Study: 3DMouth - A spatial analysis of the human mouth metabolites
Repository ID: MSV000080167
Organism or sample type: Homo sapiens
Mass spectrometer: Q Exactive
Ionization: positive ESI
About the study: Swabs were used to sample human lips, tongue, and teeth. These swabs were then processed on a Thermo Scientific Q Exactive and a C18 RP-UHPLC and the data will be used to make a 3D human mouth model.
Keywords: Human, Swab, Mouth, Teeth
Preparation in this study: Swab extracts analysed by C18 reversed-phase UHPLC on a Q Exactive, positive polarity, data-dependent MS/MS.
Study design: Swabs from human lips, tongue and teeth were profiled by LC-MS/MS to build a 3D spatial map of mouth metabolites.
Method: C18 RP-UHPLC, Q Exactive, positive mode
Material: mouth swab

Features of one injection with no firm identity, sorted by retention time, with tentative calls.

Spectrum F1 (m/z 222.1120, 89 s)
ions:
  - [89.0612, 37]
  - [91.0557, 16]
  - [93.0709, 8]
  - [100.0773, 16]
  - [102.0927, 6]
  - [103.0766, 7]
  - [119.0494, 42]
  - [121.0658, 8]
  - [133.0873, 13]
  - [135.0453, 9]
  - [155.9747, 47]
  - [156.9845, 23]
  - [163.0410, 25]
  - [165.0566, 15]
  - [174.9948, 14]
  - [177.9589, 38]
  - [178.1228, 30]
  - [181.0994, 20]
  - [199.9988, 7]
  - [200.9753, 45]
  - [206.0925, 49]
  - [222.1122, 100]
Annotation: Ion formula probably C12H16NO3+. This scan alone may not settle the call.

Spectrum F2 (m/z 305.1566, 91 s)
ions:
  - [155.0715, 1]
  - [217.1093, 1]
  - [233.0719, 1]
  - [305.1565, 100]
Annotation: Ion formula probably C12H26NaO7+. This scan alone may not settle the call.

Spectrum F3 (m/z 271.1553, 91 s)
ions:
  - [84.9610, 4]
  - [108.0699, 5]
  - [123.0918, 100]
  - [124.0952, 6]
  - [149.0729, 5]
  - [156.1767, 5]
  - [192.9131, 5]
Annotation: Ion formula probably C15H19N4O+. Confidence 0.54.
Possible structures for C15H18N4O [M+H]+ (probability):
  1,3-bis(5-amino-2-methylphenyl)urea, Cc1ccc(N)cc1NC(=O)Nc1cc(N)ccc1C, p=23%
  1,3-bis(3-amino-4-methylphenyl)urea, Cc1ccc(NC(=O)Nc2ccc(C)c(N)c2)cc1N, p=7%
  none of these, p=70%
Fragment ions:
  m/z 123.0918 C7H11N2+

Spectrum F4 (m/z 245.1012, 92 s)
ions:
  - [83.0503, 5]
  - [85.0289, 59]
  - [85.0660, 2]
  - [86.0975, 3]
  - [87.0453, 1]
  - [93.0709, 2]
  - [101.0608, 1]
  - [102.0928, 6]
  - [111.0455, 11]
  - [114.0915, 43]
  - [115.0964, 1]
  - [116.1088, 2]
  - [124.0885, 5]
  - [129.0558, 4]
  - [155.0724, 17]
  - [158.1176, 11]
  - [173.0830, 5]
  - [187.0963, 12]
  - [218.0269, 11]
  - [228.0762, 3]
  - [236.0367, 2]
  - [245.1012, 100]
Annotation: Ion formula probably C10H14N4NaO2+. This scan alone may not settle the call. Confidence 0.80.
Fragment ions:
  m/z 245.1012 C10H14N4NaO2+ (precursor)
  m/z 228.0762 C10H11N3NaO2+ (loss of NH3)
  m/z 187.0963 C8H12N4Na+ (loss of C2H2O2)
  m/z 114.0915 C6H12NO+
  m/z 111.0455 C6H7O2+
  m/z 102.0928 C5H12NO+
  m/z 86.0975 C5H12N+
  m/z 85.0289 C4H5O2+
  m/z 83.0503 C5H7O+

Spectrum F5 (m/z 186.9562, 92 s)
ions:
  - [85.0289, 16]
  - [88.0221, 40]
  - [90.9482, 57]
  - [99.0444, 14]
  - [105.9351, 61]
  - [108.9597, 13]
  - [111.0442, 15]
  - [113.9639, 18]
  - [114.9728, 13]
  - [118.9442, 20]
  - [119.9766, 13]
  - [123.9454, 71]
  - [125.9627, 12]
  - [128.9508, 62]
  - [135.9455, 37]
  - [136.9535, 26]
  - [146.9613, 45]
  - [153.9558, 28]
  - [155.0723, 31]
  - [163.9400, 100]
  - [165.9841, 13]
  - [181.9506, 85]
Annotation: Reads as inorganic or metal-containing ion. Confidence 0.80.

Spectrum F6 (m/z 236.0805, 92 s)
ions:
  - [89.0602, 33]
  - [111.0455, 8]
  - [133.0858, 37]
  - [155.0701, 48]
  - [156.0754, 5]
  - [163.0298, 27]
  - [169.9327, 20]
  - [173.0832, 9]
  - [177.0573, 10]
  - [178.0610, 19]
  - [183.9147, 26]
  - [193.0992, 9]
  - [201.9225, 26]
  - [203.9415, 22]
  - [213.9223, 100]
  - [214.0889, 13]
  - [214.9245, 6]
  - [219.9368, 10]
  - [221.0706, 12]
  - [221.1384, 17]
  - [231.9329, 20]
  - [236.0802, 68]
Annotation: Low-mass fragments fit 111.0455 C6H7O2+, 89.0602 C4H9O2+. Often a marker: 89.0602 (polyethylene glycol unit); isomers are possible.

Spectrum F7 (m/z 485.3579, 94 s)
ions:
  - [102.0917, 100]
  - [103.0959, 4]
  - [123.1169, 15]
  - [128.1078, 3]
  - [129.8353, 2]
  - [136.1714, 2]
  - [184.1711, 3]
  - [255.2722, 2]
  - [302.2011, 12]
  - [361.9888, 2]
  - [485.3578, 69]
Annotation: Likely CC1(C)CC(OC(=O)CCC(=O)OC2CC(C)(C)N(CCO)C(C)(C)C2)CC(C)(C)N1CCO (C26H48N2O6, [M+H]+). Class: Piperidines. Confidence 0.72.
Possible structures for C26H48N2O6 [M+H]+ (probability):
  CC1(C)CC(OC(=O)CCC(=O)OC2CC(C)(C)N(CCO)C(C)(C)C2)CC(C)(C)N1CCO, p=72%
  CCON1C(C)(C)CC(OC(=O)CCC(=O)OC2CC(C)(C)N(OCC)C(C)(C)C2)CC1(C)C, p=4%
  none of these, p=24%
Fragment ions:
  m/z 485.3578 C26H49N2O6+ (precursor)
  m/z 123.1169 C9H15+
  m/z 102.0917 C5H12NO+

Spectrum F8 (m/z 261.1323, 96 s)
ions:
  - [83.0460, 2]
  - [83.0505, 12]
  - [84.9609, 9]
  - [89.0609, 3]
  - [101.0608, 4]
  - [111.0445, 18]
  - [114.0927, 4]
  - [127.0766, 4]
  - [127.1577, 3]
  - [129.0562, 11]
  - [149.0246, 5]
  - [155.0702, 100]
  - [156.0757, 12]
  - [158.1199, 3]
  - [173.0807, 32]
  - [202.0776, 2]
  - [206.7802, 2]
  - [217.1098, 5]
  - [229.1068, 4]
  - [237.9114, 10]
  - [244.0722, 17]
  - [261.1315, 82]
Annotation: Likely magnesium adduct ion: MgC12H19N3O2+. Confidence 0.65.

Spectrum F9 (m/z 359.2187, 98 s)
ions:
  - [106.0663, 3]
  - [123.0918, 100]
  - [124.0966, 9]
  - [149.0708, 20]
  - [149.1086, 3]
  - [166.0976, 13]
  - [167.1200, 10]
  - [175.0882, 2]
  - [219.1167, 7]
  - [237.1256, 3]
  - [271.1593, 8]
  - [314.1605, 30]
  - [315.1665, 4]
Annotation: Ion formula probably C18H27N6O2+. Confidence 0.65.
Fragment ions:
  m/z 314.1605 C16H20N5O2+ (loss of C2H7N)
  m/z 166.0976 C8H12N3O+
  m/z 149.0708 C8H9N2O+
  m/z 123.0918 C7H11N2+

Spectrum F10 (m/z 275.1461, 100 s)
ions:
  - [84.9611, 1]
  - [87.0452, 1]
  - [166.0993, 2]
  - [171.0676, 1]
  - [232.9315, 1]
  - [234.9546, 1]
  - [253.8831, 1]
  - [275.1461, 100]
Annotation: The ion is C11H24NaO6+. Another ion of the same compound would help confirm this.

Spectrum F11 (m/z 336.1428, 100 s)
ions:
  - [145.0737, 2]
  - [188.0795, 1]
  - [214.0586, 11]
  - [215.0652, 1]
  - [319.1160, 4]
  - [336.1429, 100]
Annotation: C16H19N5NaO2+; most likely C16H19N5O2 as [M+Na]+. No structure assigned. Confidence 0.82.
Fragment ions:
  m/z 336.1429 C16H19N5NaO2+ (precursor)
  m/z 319.1160 C16H16N4NaO2+ (loss of NH3)
  m/z 214.0586 C9H9N3NaO2+
  m/z 188.0795 C8H11N3NaO+

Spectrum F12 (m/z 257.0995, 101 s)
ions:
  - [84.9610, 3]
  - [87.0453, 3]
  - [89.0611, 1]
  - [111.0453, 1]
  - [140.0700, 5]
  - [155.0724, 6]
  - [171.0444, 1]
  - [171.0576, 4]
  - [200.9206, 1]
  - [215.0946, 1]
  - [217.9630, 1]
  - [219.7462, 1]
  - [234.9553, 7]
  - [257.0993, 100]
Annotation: The ion is C10H18NaO6+. Another ion of the same compound would help confirm this.

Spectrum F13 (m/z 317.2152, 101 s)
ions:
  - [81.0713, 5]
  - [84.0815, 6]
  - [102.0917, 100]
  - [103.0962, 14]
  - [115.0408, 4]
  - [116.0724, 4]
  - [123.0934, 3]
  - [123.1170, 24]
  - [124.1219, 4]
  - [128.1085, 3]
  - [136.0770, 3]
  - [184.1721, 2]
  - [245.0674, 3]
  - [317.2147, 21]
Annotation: C16H30NO5+; most likely C16H29NO5 as [M+H]+. No structure assigned. What was isolated is the M+1 isotope of that ion. Confidence 0.85.

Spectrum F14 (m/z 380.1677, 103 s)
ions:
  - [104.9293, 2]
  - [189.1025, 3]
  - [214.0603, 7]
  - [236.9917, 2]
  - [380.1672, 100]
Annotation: C18H23N5NaO3+; most likely C18H23N5O3 as [M+Na]+. No structure assigned. Another ion of the same compound would help confirm this. Confidence 0.77.
Fragment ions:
  m/z 380.1672 C18H23N5NaO3+ (precursor)
  m/z 189.1025 C11H13N2O+

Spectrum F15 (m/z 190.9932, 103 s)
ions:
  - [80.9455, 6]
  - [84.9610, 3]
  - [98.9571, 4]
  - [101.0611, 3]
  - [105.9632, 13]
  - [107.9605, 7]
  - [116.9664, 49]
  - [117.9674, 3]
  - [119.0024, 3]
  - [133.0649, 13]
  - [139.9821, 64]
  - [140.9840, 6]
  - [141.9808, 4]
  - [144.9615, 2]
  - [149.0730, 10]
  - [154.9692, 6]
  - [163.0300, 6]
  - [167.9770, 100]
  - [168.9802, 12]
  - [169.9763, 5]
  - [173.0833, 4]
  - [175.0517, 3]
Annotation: Reads as inorganic or metal-containing ion. Confidence 0.80.

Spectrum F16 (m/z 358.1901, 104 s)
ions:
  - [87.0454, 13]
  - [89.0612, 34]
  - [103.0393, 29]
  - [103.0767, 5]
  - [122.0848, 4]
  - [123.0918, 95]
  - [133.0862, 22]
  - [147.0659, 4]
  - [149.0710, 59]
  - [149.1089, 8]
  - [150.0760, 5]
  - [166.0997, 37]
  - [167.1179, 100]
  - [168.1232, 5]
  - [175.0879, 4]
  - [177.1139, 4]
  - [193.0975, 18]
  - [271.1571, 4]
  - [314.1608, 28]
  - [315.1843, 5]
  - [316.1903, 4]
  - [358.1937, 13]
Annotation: C18H24N5O3+; most likely C18H23N5O3 as [M+H]+. No structure assigned. This scan alone may not settle the call. Confidence 0.78.
Fragment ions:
  m/z 315.1843 C17H23N4O2+ (loss of HNCO)
  m/z 314.1608 C16H20N5O2+ (loss of C2H4O)
  m/z 193.0975 C10H13N2O2+
  m/z 175.0879 C10H11N2O+
  m/z 167.1179 C9H15N2O+
  m/z 149.1089 C9H13N2+
  m/z 149.0710 C8H9N2O+
  m/z 123.0918 C7H11N2+
  m/z 103.0767 C5H11O2+
  m/z 103.0393 C4H7O3+
  m/z 87.0454 C4H7O2+

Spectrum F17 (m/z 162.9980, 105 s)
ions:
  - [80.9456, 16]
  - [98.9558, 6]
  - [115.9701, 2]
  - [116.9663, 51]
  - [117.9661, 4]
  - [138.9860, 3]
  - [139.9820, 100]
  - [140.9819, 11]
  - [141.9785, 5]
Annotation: Reads as inorganic or metal-containing ion. Confidence 0.80.

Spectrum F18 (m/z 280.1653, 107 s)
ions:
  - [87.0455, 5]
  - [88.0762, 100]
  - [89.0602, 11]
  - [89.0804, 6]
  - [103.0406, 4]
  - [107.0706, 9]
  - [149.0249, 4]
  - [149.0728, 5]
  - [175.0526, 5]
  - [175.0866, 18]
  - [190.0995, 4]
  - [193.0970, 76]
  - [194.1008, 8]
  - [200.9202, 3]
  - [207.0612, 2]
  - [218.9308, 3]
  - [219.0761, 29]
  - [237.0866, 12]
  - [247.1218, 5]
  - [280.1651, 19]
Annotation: Ion formula probably C14H22N3O3+. Confidence 0.52.
Fragment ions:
  m/z 280.1651 C14H22N3O3+ (precursor)
  m/z 193.0970 C10H13N2O2+ (loss of C4H9NO)
  m/z 175.0866 C10H11N2O+
  m/z 149.0728 C8H9N2O+
  m/z 107.0706 C4H11O3+
  m/z 103.0406 C4H7O3+
  m/z 88.0762 C4H10NO+
  m/z 87.0455 C4H7O2+

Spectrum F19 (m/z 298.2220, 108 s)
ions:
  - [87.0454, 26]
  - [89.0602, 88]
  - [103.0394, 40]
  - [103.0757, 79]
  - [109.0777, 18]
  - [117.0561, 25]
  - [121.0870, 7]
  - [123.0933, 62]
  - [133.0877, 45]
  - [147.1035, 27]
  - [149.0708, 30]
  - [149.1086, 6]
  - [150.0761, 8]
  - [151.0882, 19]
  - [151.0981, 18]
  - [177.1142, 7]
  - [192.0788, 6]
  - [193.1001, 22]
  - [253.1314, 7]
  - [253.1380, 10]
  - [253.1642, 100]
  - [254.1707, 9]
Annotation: Ion formula probably C13H32NO6+. Confidence 0.57.
Fragment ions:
  m/z 253.1642 C11H25O6+ (loss of C2H7N)
  m/z 151.0981 C6H15O4+
  m/z 121.0870 C5H13O3+
  m/z 117.0561 C5H9O3+
  m/z 103.0757 C5H11O2+
  m/z 103.0394 C4H7O3+
  m/z 89.0602 C4H9O2+
  m/z 87.0454 C4H7O2+

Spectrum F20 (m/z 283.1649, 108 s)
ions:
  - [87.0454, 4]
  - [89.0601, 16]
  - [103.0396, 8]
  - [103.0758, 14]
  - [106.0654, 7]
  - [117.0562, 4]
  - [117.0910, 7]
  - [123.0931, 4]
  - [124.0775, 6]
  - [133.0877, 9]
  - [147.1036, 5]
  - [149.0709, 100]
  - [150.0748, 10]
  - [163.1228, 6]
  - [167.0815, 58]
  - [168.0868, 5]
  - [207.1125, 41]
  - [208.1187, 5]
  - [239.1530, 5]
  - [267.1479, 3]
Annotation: Ion formula probably C14H23N2O4+. Confidence 0.53.
Fragment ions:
  m/z 207.1125 C11H15N2O2+ (loss of C3H8O2)
  m/z 167.0815 C8H11N2O2+
  m/z 163.1228 C10H15N2+
  m/z 149.0709 C8H9N2O+
  m/z 124.0775 C7H10NO+
  m/z 123.0931 C7H11N2+
  m/z 117.0910 C6H13O2+
  m/z 106.0654 C7H8N+
  m/z 103.0758 C5H11O2+
  m/z 103.0396 C4H7O3+
  m/z 87.0454 C4H7O2+

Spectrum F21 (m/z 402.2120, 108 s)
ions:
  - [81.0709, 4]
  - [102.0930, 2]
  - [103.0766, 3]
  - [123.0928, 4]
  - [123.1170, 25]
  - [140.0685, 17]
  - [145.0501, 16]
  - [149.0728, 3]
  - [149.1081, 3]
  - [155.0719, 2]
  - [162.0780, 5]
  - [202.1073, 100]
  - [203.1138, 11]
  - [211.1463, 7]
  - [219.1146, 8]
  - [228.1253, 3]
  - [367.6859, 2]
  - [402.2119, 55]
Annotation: C19H32NO8+; most likely C19H31NO8 as [M+H]+. No structure assigned. Class: Carboxylic acids and derivatives. This scan alone may not settle the call. Confidence 0.92.
Possible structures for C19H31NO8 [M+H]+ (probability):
  CC1(C)CC(OC(=O)CCC(=O)O)CC(C)(C)N1CCOC(=O)CCC(=O)O (in silico), p=20%
  none of these, p=80%
Fragment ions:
  m/z 402.2119 C19H32NO8+ (precursor)
  m/z 202.1073 C9H16NO4+
  m/z 162.0780 C6H12NO4+
  m/z 145.0501 C6H9O4+
  m/z 123.1170 C9H15+
  m/z 81.0709 C6H9+

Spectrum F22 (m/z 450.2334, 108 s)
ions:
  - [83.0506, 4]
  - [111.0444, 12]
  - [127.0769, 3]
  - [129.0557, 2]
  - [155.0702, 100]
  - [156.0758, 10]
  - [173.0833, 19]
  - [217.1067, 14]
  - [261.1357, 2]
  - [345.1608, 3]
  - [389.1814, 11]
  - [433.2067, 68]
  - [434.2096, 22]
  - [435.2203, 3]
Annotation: Likely 1,4,7,14,17,20-hexaoxacyclohexacosane-8,13,21,26-tetrone, O=C1CCCCC(=O)OCCOCCOC(=O)CCCCC(=O)OCCOCCO1 (C20H32O10, [M+NH4]+). Class: Carboxylic acids and derivatives. Confidence 0.74.
Possible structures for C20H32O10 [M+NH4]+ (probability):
  1,4,7,14,17,20-hexaoxacyclohexacosane-8,13,21,26-tetrone, O=C1CCCCC(=O)OCCOCCOC(=O)CCCCC(=O)OCCOCCO1, p=74%
  none of these, p=26%
Fragment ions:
  m/z 433.2067 C20H33O10+ (loss of NH3)
  m/z 389.1814 C18H29O9+ (loss of C2H7NO)
  m/z 217.1067 C10H17O5+
  m/z 111.0444 C6H7O2+
  m/z 83.0506 C5H7O+
